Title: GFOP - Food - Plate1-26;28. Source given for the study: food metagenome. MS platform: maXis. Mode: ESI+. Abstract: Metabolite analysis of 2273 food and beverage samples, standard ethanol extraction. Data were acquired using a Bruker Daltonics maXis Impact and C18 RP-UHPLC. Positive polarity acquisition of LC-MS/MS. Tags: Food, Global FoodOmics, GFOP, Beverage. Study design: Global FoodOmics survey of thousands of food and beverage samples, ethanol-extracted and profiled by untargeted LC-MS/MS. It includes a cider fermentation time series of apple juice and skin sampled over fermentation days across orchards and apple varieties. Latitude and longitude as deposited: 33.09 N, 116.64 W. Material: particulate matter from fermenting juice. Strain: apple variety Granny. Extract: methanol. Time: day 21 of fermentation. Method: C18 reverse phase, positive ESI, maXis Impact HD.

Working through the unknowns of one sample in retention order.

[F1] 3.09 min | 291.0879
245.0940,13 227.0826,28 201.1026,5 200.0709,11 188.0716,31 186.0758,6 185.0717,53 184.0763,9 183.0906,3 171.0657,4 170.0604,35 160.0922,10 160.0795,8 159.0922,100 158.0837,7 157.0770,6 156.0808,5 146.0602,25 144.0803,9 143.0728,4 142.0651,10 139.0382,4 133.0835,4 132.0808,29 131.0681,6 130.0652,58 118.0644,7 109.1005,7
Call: Reads as calcium adduct ion (CaC9H19N2O6+). Estimated probability 0.54.

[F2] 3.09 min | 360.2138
235.1442,6[C13H19N2O2+ (loss of C3H11NO4)] 234.0434,6 229.1203,5 215.1474,10 214.1420,15 202.1263,13 201.1244,100[C9H17N2O3+ (loss of C7H13NO3)] 200.1277,8[C10H18NO3+ (loss of C6H12N2O3)] 200.0379,6 184.0979,12[C9H14NO3+ (loss of C7H16N2O3)] 183.1125,6[C9H15N2O2+ (loss of C7H15NO4)] 166.0853,5 159.0971,9 158.0922,15[C6H12N3O2+] 156.1035,23 147.0434,7 141.1025,14[C7H13N2O+] 140.0721,11 133.1048,5 132.1001,6 130.0664,6 128.0703,12[C6H10NO2+] 123.0434,17[C7H7O2+] 120.0817,8[C8H10N+] 112.0192,8 98.0228,8[C4H4NO2+] 88.0382,6 86.0962,28[C5H12N+]
Call: [M+H]+ of C16H29N3O6; a weak lead is Asp-Leu-Ile, CCC(C)C(NC(=O)C(CC(C)C)NC(=O)C(N)CC(=O)O)C(=O)O or something close to it. Class: Polypeptides. A better scan would help confirm this. Estimated probability 0.51.
Ranked candidates for C16H29N3O6 [M+H]+: 10% Asp-Ile-Ile, CCC(C)C(NC(=O)C(NC(=O)C(N)CC(=O)O)C(C)CC)C(=O)O; 7% Asp-Leu-Ile, CCC(C)C(NC(=O)C(CC(C)C)NC(=O)C(N)CC(=O)O)C(=O)O; 7% Asp-Leu-Leu, CC(C)CC(NC(=O)C(CC(C)C)NC(=O)C(N)CC(=O)O)C(=O)O; 7% Asp-Ile-Leu, CCC(C)C(NC(=O)C(N)CC(=O)O)C(=O)NC(CC(C)C)C(=O)O; 69% other

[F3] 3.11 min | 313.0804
269.0919,15 239.0448,9[C13H7N2O3+ (loss of CH7NaO2)] 227.0805,7[C11H12N2NaO2+ (loss of C3H2O3)] 207.0647,15[C11H11O4+ (loss of C3H3N2NaO)] 193.0466,6[C8H10NaO4+ (loss of C6H4N2O)] 188.0756,7 181.0738,17[C10H10N2Na+ (loss of C4H4O5)] 179.0684,8 168.1088,11 167.1061,56 167.0236,12 165.0544,100[C9H9O3+ (loss of C5H5N2NaO2)] 161.0620,13 159.0916,6[C10H11N2+ (loss of C4H3NaO5)] 156.1390,68 153.0547,11[C8H9O3+ (loss of C6H5N2NaO2)] 150.0578,10 149.0598,11[C9H9O2+ (loss of C5H5N2NaO3)] 149.0132,31 147.0442,22[C9H7O2+ (loss of C5H7N2NaO3)] 146.0604,6[C9H8NO+ (loss of C5H6NNaO4)] 131.0691,11 131.0014,27 130.0659,36[C9H8N+ (loss of C5H6NNaO5)] 123.0440,56[C7H7O2+ (loss of C7H7N2NaO3)] 119.0490,6[C8H7O+ (loss of C6H7N2NaO4)] 116.0007,7 69.0327,7[C4H5O+]
Call: Best ion formula, uncertain: C14H14N2NaO5+. This ion alone may not settle the call. Estimated probability 0.72.

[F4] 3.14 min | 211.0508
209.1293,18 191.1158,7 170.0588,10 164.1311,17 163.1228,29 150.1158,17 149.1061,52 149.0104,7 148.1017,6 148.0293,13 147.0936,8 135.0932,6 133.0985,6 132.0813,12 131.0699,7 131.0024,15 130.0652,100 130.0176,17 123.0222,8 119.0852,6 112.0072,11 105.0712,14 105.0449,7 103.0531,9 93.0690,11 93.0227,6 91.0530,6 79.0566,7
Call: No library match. Formula: undetermined. Low-mass fragments fit 132.0813 C9H10N+, 119.0852 C9H11+, 105.0449 C6H5N2+.

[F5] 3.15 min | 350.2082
324.2179,5 284.1844,4 250.1579,3 245.1515,7 243.1450,5 242.1378,3 228.1241,5[C11H18NO4+ (loss of C7H10N2)] 217.1272,6 216.1242,38[C10H18NO4+ (loss of C8H10N2)] 203.1122,6 202.1082,100[C9H16NO4+ (loss of C9H12N2)] 160.0701,3 159.0661,22[C7H11O4+ (loss of C11H17N3)] 156.1048,6 146.0539,3 145.0493,43[C6H9O4+] 143.0950,31 131.0019,3 128.1080,4[C7H14NO+] 126.0572,3 123.1161,27[C9H15+] 120.0801,8[C8H10N+] 115.0388,12[C5H7O3+] 102.0905,11 101.0228,3 99.0437,13[C5H7O2+] 84.0796,6 81.0682,4
Call: C18H28N3O4+; most likely C18H27N3O4 as [M+H]+. No structure assigned. A better scan would help confirm this. Estimated probability 0.77.

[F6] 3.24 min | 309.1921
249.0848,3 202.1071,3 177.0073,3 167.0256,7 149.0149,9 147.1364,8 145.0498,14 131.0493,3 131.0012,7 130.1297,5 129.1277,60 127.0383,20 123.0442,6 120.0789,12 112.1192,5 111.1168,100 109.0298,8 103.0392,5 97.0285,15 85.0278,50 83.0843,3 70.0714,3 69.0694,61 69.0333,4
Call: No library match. Formula candidates: C14H29O7+, score 0.78. If right, neutral C14H28O7, [M+H]+. If C14H29O7+: assigned ions: 145.0498 C6H9O4+, 129.1277 C8H17O+, 127.0383 C6H7O3+, 123.0442 C7H7O2+, 111.1168 C8H15+, 103.0392 C4H7O3+, 97.0285 C5H5O2+, 85.0278 C4H5O2+, 69.0694 C5H9+. Neutral losses: C6H12O6 to 129.1277.

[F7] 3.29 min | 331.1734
331.1737,100[C14H28NaO7+ precursor] 219.0184,2 202.1101,2 192.0834,3 191.1441,2[C13H19O+ (loss of CH9NaO6)] 183.0789,3 177.0064,6 174.0719,3 168.1113,2 167.1071,18[C10H15O2+ (loss of C4H13NaO5)] 163.0421,2 158.9968,7 149.0969,21[C10H13O+ (loss of C4H15NaO6)] 149.0623,2 149.0124,2 145.0488,4[C6H9O4+ (loss of C8H19NaO3)] 123.1158,3 122.1061,2 122.0669,2 121.1010,11[C9H13+] 121.0653,23[C8H9O+] 105.0016,7 98.9760,5 91.0570,2 86.9901,4 86.0945,2 85.0278,2[C4H5O2+] 81.0699,2[C6H9+]
Call: C14H28NaO7+; most likely C14H28O7 as [M+Na]+. No structure assigned. Class: Fatty Acyls. This ion alone may not settle the call. Estimated probability 0.89.

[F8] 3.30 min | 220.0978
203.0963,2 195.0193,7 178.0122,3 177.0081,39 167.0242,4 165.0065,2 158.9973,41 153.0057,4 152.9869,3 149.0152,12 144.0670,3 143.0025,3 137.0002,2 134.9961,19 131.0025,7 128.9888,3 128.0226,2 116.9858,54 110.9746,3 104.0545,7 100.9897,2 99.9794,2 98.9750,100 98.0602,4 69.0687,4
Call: Reads as calcium adduct ion (CaC6H18N3O3+). Estimated probability 0.66.
